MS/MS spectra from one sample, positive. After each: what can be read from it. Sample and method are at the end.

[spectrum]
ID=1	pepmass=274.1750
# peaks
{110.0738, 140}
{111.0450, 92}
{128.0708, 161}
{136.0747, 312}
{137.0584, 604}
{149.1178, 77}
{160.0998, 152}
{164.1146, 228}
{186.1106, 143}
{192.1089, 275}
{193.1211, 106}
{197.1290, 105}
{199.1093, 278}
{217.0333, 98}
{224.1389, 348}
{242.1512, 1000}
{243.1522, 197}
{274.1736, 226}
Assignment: By mass alone: 111.0450 C6H7O2+. Tentative formulas, best first: C12H24N3O4+ (82% of fragment height). RT = 127 s

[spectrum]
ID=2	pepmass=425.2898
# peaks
{137.0421, 157}
{150.0739, 73}
{162.0922, 802} C10H12NO+
{163.0953, 107}
{168.0724, 90}
{176.1059, 1000} C11H14NO+
{177.1066, 161}
{197.1099, 74}
{207.0652, 129} C12H7N4+
{221.0954, 90} C16H13O+
{233.1640, 335} C14H21N2O+
{234.1594, 79} C13H20N3O+
{241.1012, 261}
{242.1122, 95}
{247.1445, 75} C14H19N2O2+
{247.1782, 504} C15H23N2O+
{248.1763, 118} C14H22N3O+
{338.1895, 79}
Assignment: Likely formula C25H36N4O2 ([M+H]+, ion C25H37N4O2+). Class: Benzene and substituted derivatives. A better scan would help confirm this. RT = 169 s.
Chance of each structure for C25H36N4O2 [M+H]+: 0.12 O=C(Cc1ccccc1)NCCCNCCCCNCCCNC(=O)c1ccccc1 (in silico); 0.88 something else

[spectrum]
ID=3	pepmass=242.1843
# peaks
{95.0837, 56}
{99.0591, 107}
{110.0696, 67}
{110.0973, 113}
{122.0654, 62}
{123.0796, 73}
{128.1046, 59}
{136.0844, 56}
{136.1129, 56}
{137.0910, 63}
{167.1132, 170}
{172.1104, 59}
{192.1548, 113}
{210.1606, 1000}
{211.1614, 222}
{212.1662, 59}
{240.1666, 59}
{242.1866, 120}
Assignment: Not annotated. RT = 178 s

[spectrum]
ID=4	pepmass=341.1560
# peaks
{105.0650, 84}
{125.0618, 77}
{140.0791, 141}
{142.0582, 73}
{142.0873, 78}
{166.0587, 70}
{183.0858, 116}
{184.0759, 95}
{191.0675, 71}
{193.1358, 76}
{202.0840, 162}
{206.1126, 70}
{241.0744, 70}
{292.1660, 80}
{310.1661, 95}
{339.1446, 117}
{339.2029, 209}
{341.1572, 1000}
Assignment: By mass alone: 142.0873 C7H12NO2+. RT = 196 s

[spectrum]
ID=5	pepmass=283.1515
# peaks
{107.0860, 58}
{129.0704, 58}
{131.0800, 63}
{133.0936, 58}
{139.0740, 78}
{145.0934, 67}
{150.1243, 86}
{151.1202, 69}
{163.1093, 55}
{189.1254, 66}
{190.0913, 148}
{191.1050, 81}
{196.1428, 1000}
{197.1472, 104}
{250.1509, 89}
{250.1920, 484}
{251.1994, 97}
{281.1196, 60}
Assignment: By mass alone: 131.0800 C5H11N2O2+, 129.0704 C10H9+, 107.0860 C8H11+. RT = 235 s

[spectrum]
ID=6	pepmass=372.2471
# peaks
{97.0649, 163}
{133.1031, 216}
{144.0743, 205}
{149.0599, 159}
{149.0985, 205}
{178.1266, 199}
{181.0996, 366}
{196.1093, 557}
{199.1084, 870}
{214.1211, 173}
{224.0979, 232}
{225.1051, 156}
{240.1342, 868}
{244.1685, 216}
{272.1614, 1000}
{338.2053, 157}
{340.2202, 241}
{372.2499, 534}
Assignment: Neutral losses: CH4O to 340.2202. Tentative formulas, best first: C18H34N3O5+ (67% of fragment height). RT = 247 s

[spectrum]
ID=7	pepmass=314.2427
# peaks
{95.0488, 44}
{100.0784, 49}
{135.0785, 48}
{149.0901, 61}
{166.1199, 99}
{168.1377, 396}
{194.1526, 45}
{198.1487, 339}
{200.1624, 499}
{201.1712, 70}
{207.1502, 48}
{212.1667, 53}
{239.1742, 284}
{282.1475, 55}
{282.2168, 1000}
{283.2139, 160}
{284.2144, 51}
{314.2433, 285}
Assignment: Neutral losses: CH4O to 282.2168. Tentative formulas, best first: C16H32N3O3+ (72% of fragment height). RT = 252 s

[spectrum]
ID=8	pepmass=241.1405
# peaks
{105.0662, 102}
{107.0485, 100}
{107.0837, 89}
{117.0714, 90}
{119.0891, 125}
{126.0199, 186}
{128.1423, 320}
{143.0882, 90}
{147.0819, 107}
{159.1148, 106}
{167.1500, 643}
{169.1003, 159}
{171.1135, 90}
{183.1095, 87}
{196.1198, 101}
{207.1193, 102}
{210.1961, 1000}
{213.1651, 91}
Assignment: Best ion formula, uncertain: C13H21O4+. A better scan would help confirm this. Some main peaks are unassigned, so the spectrum may be mixed. RT = 259 s

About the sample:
Source given for the study: animalia
Acquired on: maXis
Preparation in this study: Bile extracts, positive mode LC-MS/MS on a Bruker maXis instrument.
Material: bile
Method: positive mode LC-MS/MS, maXis
Title: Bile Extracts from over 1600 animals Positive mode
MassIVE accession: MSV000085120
